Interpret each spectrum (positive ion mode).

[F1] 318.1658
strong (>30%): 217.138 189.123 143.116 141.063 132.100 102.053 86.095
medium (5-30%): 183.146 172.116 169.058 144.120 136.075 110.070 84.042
Likely formula C13H23N3O6 ([M+H]+, ion C13H24N3O6+). This scan alone may not settle the call. Estimated probability 0.93. Eluted at 1.0 min.
Peaks: m/z 86.095 C5H12N+ | m/z 102.053 C4H8NO2+ | m/z 110.070 C5H8N3+ | m/z 136.075 C8H10NO+ | m/z 143.116 C7H15N2O+ | m/z 189.123 C8H17N2O3+

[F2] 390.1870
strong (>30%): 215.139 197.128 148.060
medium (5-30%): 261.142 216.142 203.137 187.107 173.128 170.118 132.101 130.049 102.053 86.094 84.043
[M+H]+ of C16H27N3O8; a weak lead is Glu-Leu-Glu, CC(C)CC(NC(=O)C(N)CCC(=O)O)C(=O)NC(CCC(=O)O)C(=O)O or something close to it. Estimated probability 0.59. Eluted at 0.6 min.
Peaks: m/z 84.043 C4H6NO+ | m/z 130.049 C5H8NO3+ | m/z 132.101 C6H14NO2+ | m/z 148.060 C5H10NO4+ | m/z 170.118 C9H16NO2+ | m/z 173.128 C8H17N2O2+ | m/z 187.107 C8H15N2O3+ | m/z 197.128 C10H17N2O2+ | m/z 203.137 C9H19N2O3+ | m/z 215.139 C10H19N2O3+ | m/z 261.142 C11H21N2O5+
Possible structures for C16H27N3O8 [M+H]+ (probability): 59% Glu-Leu-Glu, CC(C)CC(NC(=O)C(N)CCC(=O)O)C(=O)NC(CCC(=O)O)C(=O)O | 4% Glu-Ile-Glu, CCC(C)C(NC(=O)C(N)CCC(=O)O)C(=O)NC(CCC(=O)O)C(=O)O | 37% other

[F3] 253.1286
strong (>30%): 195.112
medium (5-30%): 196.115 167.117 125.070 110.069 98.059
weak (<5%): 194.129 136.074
Ion formula probably C11H17N4O3+. This ion alone may not settle the call. Estimated probability 0.57. Eluted at 0.5 min.
Peaks: m/z 98.059 C5H8NO+ | m/z 110.069 C5H8N3+ | m/z 125.070 C6H9N2O+ | m/z 167.117 C9H15N2O+ | m/z 194.129 C10H16N3O+ | m/z 195.112 C10H15N2O2+

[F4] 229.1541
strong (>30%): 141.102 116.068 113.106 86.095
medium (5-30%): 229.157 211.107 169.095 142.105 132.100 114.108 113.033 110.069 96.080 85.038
Likely formula C11H20N2O3 ([M+H]+, ion C11H21N2O3+). Class: Carboxylic acids and derivatives. This scan alone may not settle the call. Estimated probability 0.92. Eluted at 0.8 min.
Peaks: m/z 96.080 C6H10N+ | m/z 113.033 C4H5N2O2+ | m/z 113.106 C6H13N2+ | m/z 141.102 C7H13N2O+ | m/z 169.095 C8H13N2O2+

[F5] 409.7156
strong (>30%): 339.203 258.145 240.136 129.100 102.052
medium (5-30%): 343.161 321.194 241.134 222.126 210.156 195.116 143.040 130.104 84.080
By mass alone: 84.080 C5H10N+. Commonly read as 84.080 (lysine or pipecolate immonium), though other structures fit. No confident formula. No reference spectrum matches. Eluted at 1.3 min.

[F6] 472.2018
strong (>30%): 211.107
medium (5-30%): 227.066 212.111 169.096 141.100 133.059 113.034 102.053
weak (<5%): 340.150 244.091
Ion formula probably C19H30N5O9+. Estimated probability 0.59. Eluted at 1.3 min.
Peaks: m/z 113.034 C4H5N2O2+ | m/z 133.059 C4H9N2O3+ | m/z 169.096 C8H13N2O2+ | m/z 211.107 C10H15N2O3+ | m/z 227.066 C9H11N2O5+ | m/z 340.150 C15H22N3O6+

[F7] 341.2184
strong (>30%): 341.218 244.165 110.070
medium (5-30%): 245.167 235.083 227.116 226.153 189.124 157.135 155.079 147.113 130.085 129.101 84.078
Likely prolylprolyllysine, NCCCCC(NC(=O)C1CCCN1C(=O)C1CCCN1)C(=O)O or a close isomer (C16H28N4O4, [M+H]+). Estimated probability 0.76. Eluted at 0.4 min.
Peaks: m/z 110.070 C5H8N3+ | m/z 129.101 C6H13N2O+ | m/z 130.085 C6H12NO2+ | m/z 147.113 C6H15N2O2+ | m/z 155.079 C7H11N2O2+ | m/z 189.124 C8H17N2O3+ | m/z 226.153 C11H20N3O2+ | m/z 227.116 C14H15N2O+ | m/z 244.165 C11H22N3O3+ | m/z 341.218 C16H29N4O4+ precursor
Possible structures for C16H28N4O4 [M+H]+ (probability): 25% prolylprolyllysine, NCCCCC(NC(=O)C1CCCN1C(=O)C1CCCN1)C(=O)O | 75% other

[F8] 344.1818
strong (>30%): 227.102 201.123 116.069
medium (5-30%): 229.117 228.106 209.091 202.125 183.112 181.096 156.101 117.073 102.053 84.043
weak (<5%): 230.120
[M+H]+ of C15H25N3O6; a weak lead is Glu-Val-Pro, CC(C)C(NC(=O)C(N)CCC(=O)O)C(=O)N1CCCC1C(=O)O or something close to it. Estimated probability 0.56. Eluted at 0.6 min.
Peaks: m/z 84.043 C4H6NO+ | m/z 102.053 C4H8NO2+ | m/z 116.069 C5H10NO2+ | m/z 156.101 C8H14NO2+ | m/z 181.096 C9H13N2O2+ | m/z 183.112 C9H15N2O2+ | m/z 201.123 C9H17N2O3+ | m/z 209.091 C10H13N2O3+ | m/z 227.102 C10H15N2O4+ | m/z 229.117 C10H17N2O4+
Possible structures for C15H25N3O6 [M+H]+ (probability): 56% Glu-Val-Pro, CC(C)C(NC(=O)C(N)CCC(=O)O)C(=O)N1CCCC1C(=O)O | 44% other

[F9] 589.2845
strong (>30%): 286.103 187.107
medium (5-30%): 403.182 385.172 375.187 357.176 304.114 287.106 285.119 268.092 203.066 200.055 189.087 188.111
Ion formula probably C24H41N6O11+. Estimated probability 0.55. Eluted at 0.9 min.
Peaks: m/z 187.107 C8H15N2O3+ | m/z 268.092 C11H14N3O5+

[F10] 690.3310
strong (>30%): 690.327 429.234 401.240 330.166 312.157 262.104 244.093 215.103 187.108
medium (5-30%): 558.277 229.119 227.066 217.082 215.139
Likely formula C28H47N7O13 ([M+H]+, ion C28H48N7O13+). Estimated probability 0.81. Eluted at 1.2 min.
Peaks: m/z 187.108 C8H15N2O3+ | m/z 215.139 C10H19N2O3+ | m/z 690.327 C28H48N7O13+ precursor

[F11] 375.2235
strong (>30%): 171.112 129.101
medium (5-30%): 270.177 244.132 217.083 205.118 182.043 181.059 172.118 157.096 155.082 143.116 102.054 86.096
Likely formula C16H30N4O6 ([M+H]+, ion C16H31N4O6+). Estimated probability 0.77. Eluted at 1.1 min.
Peaks: m/z 86.096 C5H12N+ | m/z 102.054 C4H8NO2+ | m/z 129.101 C6H13N2O+ | m/z 143.116 C7H15N2O+ | m/z 155.082 C7H11N2O2+ | m/z 157.096 C7H13N2O2+ | m/z 171.112 C8H15N2O2+ | m/z 181.059 C8H9N2O3+ | m/z 182.043 C8H8NO4+ | m/z 205.118 C8H17N2O4+ | m/z 217.083 C8H13N2O5+ | m/z 244.132 C15H18NO2+

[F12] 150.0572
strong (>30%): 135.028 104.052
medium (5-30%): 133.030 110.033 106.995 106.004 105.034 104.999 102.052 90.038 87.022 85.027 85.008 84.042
The ion is C5H12NO2S+. Some main peaks are unassigned, so the spectrum may be mixed. Eluted at 0.3 min.

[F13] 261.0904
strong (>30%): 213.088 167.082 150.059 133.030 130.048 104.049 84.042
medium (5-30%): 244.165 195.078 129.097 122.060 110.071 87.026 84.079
Likely formula C10H16N2O4S ([M+H]+, ion C10H17N2O4S+). Eluted at 1.2 min.

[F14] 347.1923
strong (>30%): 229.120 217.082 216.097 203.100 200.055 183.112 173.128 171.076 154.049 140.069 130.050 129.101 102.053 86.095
Likely formula C14H26N4O6 ([M+H]+, ion C14H27N4O6+). This scan alone may not settle the call. Estimated probability 0.87. Eluted at 0.5 min.
Peaks: m/z 86.095 C5H12N+ | m/z 129.101 C6H13N2O+ | m/z 130.050 C5H8NO3+ | m/z 140.069 C7H10NO2+ | m/z 154.049 C7H8NO3+ | m/z 171.076 C7H11N2O3+ | m/z 173.128 C8H17N2O2+ | m/z 183.112 C9H15N2O2+ | m/z 200.055 C8H10NO5+ | m/z 203.100 C8H15N2O4+ | m/z 216.097 C8H14N3O4+ | m/z 217.082 C8H13N2O5+

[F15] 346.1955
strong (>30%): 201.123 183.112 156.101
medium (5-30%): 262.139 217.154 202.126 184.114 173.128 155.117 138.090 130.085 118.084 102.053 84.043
Likely formula C15H27N3O6 ([M+H]+, ion C15H28N3O6+). Estimated probability 0.85. Eluted at 0.9 min.
Peaks: m/z 84.043 C4H6NO+ | m/z 118.084 C5H12NO2+ | m/z 130.085 C6H12NO2+ | m/z 138.090 C8H12NO+ | m/z 155.117 C8H15N2O+ | m/z 156.101 C8H14NO2+ | m/z 173.128 C8H17N2O2+ | m/z 183.112 C9H15N2O2+ | m/z 201.123 C9H17N2O3+ | m/z 217.154 C10H21N2O3+ | m/z 262.139 C10H20N3O5+
Possible structures for C15H27N3O6 [M+H]+ (probability): 47% Glu-Val-Val, CC(C)C(NC(=O)C(NC(=O)C(N)CCC(=O)O)C(C)C)C(=O)O | 53% other

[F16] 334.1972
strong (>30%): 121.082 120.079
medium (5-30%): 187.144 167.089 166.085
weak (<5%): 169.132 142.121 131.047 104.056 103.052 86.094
Likely formula C14H27N3O6 ([M+H]+, ion C14H28N3O6+). This scan alone may not settle the call. Estimated probability 0.92. Eluted at 0.5 min.
Peaks: m/z 103.052 C8H7+ | m/z 120.079 C8H10N+ | m/z 166.085 C9H12NO2+ | m/z 187.144 C9H19N2O2+

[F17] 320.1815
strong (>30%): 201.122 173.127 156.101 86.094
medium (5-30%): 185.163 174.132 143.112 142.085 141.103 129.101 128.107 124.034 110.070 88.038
Likely formula C13H25N3O6 ([M+H]+, ion C13H26N3O6+). This scan alone may not settle the call. Estimated probability 0.93. Eluted at 0.6 min.
Peaks: m/z 88.038 C3H6NO2+ | m/z 110.070 C5H8N3+ | m/z 128.107 C7H14NO+ | m/z 129.101 C6H13N2O+ | m/z 141.103 C7H13N2O+ | m/z 142.085 C7H12NO2+ | m/z 156.101 C8H14NO2+ | m/z 173.127 C8H17N2O2+ | m/z 185.163 C10H21N2O+ | m/z 201.122 C9H17N2O3+

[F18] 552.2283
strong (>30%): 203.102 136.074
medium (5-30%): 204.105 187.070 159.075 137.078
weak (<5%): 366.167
[M+H]+ of C24H33N5O10; a weak lead is CC(NC(=O)C(N)CC(=O)O)C(=O)NC(Cc1ccc(O)cc1)C(=O)N1CCCC1C(=O)NC(CO)C(=O)O or something close to it. Estimated probability 0.55. Eluted at 1.1 min.
Peaks: m/z 136.074 C8H10NO+ | m/z 159.075 C6H11N2O3+ | m/z 187.070 C7H11N2O4+ | m/z 203.102 C8H15N2O4+
Possible structures for C24H33N5O10 [M+H]+ (probability): 55% CC(NC(=O)C(N)CC(=O)O)C(=O)NC(Cc1ccc(O)cc1)C(=O)N1CCCC1C(=O)NC(CO)C(=O)O | 45% other

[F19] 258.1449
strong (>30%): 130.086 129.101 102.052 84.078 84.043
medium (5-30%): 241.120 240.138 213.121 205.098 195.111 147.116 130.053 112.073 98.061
Likely formula C11H19N3O4 ([M+H]+, ion C11H20N3O4+). Eluted at 0.3 min.

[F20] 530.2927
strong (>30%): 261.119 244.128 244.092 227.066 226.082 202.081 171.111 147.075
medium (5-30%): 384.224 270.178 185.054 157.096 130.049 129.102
[M+H]+ of C22H39N7O8; a weak lead is CCC(C)C(N)C(=O)NCC(=O)NC(C(=O)NC(CC(N)=O)C(=O)NC(CCC(N)=O)C(=O)O)C(C)C or something close to it. Estimated probability 0.50. Eluted at 1.2 min.
Peaks: m/z 129.102 C6H13N2O+ | m/z 130.049 C5H8NO3+ | m/z 147.075 C5H11N2O3+ | m/z 157.096 C7H13N2O2+ | m/z 171.111 C8H15N2O2+ | m/z 185.054 C7H9N2O4+ | m/z 261.119 C9H17N4O5+
Possible structures for C22H39N7O8 [M+H]+ (probability): 13% CCC(C)C(N)C(=O)NCC(=O)NC(C(=O)NC(CC(N)=O)C(=O)NC(CCC(N)=O)C(=O)O)C(C)C | 3% CC(C)CC(N)C(=O)NCC(=O)NC(C(=O)NC(CC(N)=O)C(=O)NC(CCC(N)=O)C(=O)O)C(C)C (in silico) | 84% other

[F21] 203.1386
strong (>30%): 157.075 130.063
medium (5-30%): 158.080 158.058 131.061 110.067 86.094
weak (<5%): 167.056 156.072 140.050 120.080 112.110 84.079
Likely formula C9H18N2O3 ([M+H]+, ion C9H19N2O3+). This scan alone may not settle the call. Estimated probability 0.78. Eluted at 0.4 min.
Peaks: m/z 120.080 C8H10N+

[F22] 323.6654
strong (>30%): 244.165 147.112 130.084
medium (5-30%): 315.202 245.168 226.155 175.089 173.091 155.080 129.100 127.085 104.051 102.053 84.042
No confident formula. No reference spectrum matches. Eluted at 0.5 min.

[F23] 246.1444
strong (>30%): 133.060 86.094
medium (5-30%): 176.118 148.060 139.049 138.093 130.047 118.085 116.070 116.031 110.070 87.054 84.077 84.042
Ion formula probably C10H20N3O4+. Eluted at 0.3 min.

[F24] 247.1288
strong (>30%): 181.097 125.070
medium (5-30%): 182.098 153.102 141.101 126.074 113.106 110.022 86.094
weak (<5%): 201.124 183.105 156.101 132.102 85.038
[M+H]+ of C10H18N2O5; a weak lead is aspartylleucine, CC(C)CC(NC(=O)C(N)CC(=O)O)C(=O)O or something close to it. Estimated probability 0.56. Eluted at 0.6 min.
Peaks: m/z 85.038 C3H5N2O+ | m/z 110.022 C5H4NO2+ | m/z 113.106 C6H13N2+ | m/z 125.070 C6H9N2O+ | m/z 132.102 C6H14NO2+ | m/z 141.101 C7H13N2O+ | m/z 153.102 C8H13N2O+ | m/z 156.101 C8H14NO2+ | m/z 181.097 C9H13N2O2+ | m/z 201.124 C9H17N2O3+

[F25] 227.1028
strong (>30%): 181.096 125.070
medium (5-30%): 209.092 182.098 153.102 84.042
[M+H]+ of C10H14N2O4; a weak lead is Cyclo(Pro-Glu), O=C(O)CCC1NC(=O)C2CCCN2C1=O or something close to it. Estimated probability 0.54. Eluted at 0.7 min.
Peaks: m/z 125.070 C6H9N2O+ | m/z 153.102 C8H13N2O+ | m/z 181.096 C9H13N2O2+ | m/z 209.092 C10H13N2O3+
Possible structures for C10H14N2O4 [M+H]+ (probability): 54% Cyclo(Pro-Glu), O=C(O)CCC1NC(=O)C2CCCN2C1=O | 4% CC(C(=O)O)N1CC(=O)N2CCCC2C1=O | 42% other

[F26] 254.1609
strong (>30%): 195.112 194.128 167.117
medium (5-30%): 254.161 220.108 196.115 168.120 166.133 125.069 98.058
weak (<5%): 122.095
[M+H]+ of C11H19N5O2; a weak lead is Verpacamide A, NC(N)=NCCCC1NC(=O)C2CCCN2C1=O or something close to it. Estimated probability 0.67. Eluted at 0.4 min.
Peaks: m/z 122.095 C8H12N+ | m/z 166.133 C9H16N3+ | m/z 167.117 C9H15N2O+ | m/z 194.128 C10H16N3O+ | m/z 195.112 C10H15N2O2+ | m/z 254.161 C11H20N5O2+ precursor
Possible structures for C11H19N5O2 [M+H]+ (probability): 67% Verpacamide A, NC(N)=NCCCC1NC(=O)C2CCCN2C1=O | 33% other

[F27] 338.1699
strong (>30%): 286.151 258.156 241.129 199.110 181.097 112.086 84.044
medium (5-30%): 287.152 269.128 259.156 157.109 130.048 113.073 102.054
By mass alone: 102.054 C4H8NO2+, 84.044 C4H6NO+. Commonly read as 84.044 (glutamate or glutamine fragment), though other structures fit. Candidate ion formulas, none certain: C16H24N3O5+ 0.18. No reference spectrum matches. Eluted at 0.7 min.

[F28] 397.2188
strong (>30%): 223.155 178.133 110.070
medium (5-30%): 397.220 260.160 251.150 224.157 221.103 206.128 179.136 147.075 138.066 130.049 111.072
[M+H]+ of C17H28N6O5; a weak lead is CC(C)CC(NC(=O)C(N)Cc1cnc[nH]1)C(=O)NC(CCC(N)=O)C(=O)O or something close to it. Class: Polypeptides. Estimated probability 0.52. Eluted at 0.3 min.
Peaks: m/z 110.070 C5H8N3+ | m/z 130.049 C5H8NO3+ | m/z 138.066 C6H8N3O+ | m/z 147.075 C5H11N2O3+ | m/z 178.133 C10H16N3+ | m/z 206.128 C11H16N3O+ | m/z 221.103 C10H13N4O2+ | m/z 251.150 C12H19N4O2+ | m/z 260.160 C11H22N3O4+ | m/z 397.220 C17H29N6O5+ precursor
Possible structures for C17H28N6O5 [M+H]+ (probability): 10% CC(C)CC(NC(=O)C(N)Cc1cnc[nH]1)C(=O)NC(CCC(N)=O)C(=O)O | 4% CCC(C)C(NC(=O)C(N)Cc1cnc[nH]1)C(=O)NC(CCC(N)=O)C(=O)O | 86% other

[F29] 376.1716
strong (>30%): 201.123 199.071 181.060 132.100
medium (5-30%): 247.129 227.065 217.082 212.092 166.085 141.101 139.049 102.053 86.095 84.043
[M+H]+ of C15H25N3O8; a weak lead is Glu-Asp-Leu, CC(C)CC(NC(=O)C(CC(=O)O)NC(=O)C(N)CCC(=O)O)C(=O)O or something close to it. Class: Polypeptides. Estimated probability 0.50. Eluted at 0.9 min.
Peaks: m/z 84.043 C4H6NO+ | m/z 86.095 C5H12N+ | m/z 132.100 C6H14NO2+ | m/z 139.049 C6H7N2O2+ | m/z 141.101 C7H13N2O+ | m/z 166.085 C9H12NO2+ | m/z 181.060 C8H9N2O3+ | m/z 199.071 C8H11N2O4+ | m/z 201.123 C9H17N2O3+ | m/z 212.092 C10H14NO4+ | m/z 217.082 C8H13N2O5+ | m/z 227.065 C9H11N2O5+ | m/z 247.129 C10H19N2O5+
Possible structures for C15H25N3O8 [M+H]+ (probability): 18% Glu-Asp-Leu, CC(C)CC(NC(=O)C(CC(=O)O)NC(=O)C(N)CCC(=O)O)C(=O)O | 8% Glu-Asp-Ile, CCC(C)C(NC(=O)C(CC(=O)O)NC(=O)C(N)CCC(=O)O)C(=O)O | 74% other

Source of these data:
Organism: Staphylococcus aureus
MS platform: impact
Strain: D592
Time: 2.25 h
Medium: CA-MHB
Method: positive polarity, MS2
Data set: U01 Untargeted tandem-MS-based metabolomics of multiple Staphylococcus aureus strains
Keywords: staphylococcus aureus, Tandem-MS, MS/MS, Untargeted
